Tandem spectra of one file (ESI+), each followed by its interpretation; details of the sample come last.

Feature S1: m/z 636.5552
[271.2352]=28
[289.2336]=93
[311.3590]=34
[313.2760]=306 = C22H35N+•
[337.2860]=50
[339.3203]=206
[363.2841]=174
[365.3265]=35
[601.5645]=458
[619.5287]=1000 = C39H71O5+ loss of NH3
Annotation: Best ion formula, uncertain: C39H74NO5+. Confidence 0.84. RT 1377 s.

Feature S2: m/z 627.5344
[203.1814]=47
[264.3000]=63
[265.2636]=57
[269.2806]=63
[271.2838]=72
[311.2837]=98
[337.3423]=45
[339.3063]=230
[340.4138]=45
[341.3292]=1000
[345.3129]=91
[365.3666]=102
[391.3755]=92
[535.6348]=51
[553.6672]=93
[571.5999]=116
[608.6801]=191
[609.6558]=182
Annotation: The ion is C41H71O4+. A better scan would help confirm this. Much of the strong signal is not assigned to this ion. RT 1386 s.

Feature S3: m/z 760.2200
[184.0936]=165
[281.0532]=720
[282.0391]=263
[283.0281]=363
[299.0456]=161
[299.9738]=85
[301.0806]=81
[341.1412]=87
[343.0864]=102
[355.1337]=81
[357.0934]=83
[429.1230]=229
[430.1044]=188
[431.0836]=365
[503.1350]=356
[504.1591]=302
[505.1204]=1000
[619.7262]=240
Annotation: Likely siloxane background ion. A better scan would help confirm this. Confidence 0.93. RT 1382 s.

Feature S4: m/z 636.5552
[271.2515]=51
[289.2773]=169 = C20H35N+•
[313.3107]=1000 = C20H41O2+
[341.4093]=67
[363.3568]=97
[601.6029]=199
[618.7476]=49
[619.6240]=493
Annotation: Best ion formula, uncertain: C39H74NO5+. RT 1392 s.

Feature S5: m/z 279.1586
[137.0963]=41 = C9H13O+
[149.0234]=1000 = C8H5O3+
[155.8149]=28
[275.1837]=31
[279.1568]=148 = C16H23O4+ precursor
Annotation: C16H23O4+; most likely C16H22O4 as [M+H]+. No structure assigned. Confidence 0.83. RT 1389 s.
Possible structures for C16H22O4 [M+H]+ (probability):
  Dibutyl phthalate, CCCCOC(=O)c1ccccc1C(=O)OCCCC 30%
  Diisobutyl phthalate, CC(C)COC(=O)c1ccccc1C(=O)OCC(C)C 10%
  Octyl hydrogen phthalate, CCCCCCCCOC(=O)c1ccccc1C(=O)O 7%
  Butyl isobutyl phthalate, CCCCOC(=O)c1ccccc1C(=O)OCC(C)C 3%
  2-Methyl butyl propyl phthalate, CCCOC(=O)c1ccccc1C(=O)OCC(C)CC 3%
  other 47%

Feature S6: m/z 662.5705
[271.3138]=25
[289.2138]=68
[313.2843]=91
[339.2866]=819
[339.9531]=23
[363.2545]=74 = C22H35O4+
[391.3260]=23
[627.5337]=249 = C41H71O4+ loss of H2O + NH3
[645.5454]=1000 = C41H73O5+ loss of NH3
Annotation: Best ion formula, uncertain: C41H76NO5+. RT 1395 s.

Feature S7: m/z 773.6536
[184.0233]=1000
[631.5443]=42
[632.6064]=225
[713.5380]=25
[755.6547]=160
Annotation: Best ion formula, uncertain: C44H90N2O6P+. A better scan would help confirm this. RT 1381 s.

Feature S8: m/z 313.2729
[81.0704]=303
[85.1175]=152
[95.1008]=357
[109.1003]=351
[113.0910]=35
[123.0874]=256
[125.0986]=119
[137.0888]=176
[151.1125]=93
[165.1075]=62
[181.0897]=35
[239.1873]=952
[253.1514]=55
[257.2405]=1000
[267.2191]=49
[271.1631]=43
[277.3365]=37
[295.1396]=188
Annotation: Best ion formula, uncertain: C19H37O3+. Much of the strong signal is not assigned to this ion. RT 1396 s.

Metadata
Species: Homo sapiens
MS platform: LTQ Orbitrap Velos
Preparation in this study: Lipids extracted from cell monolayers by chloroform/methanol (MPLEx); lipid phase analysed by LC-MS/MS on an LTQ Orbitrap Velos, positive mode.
Material: hepatocarcinoma cell line cells
Treatment: mock infection (no virus)
Time: 72 h
Extract: chloroform/methanol lipid phase (MPLEx)
Method: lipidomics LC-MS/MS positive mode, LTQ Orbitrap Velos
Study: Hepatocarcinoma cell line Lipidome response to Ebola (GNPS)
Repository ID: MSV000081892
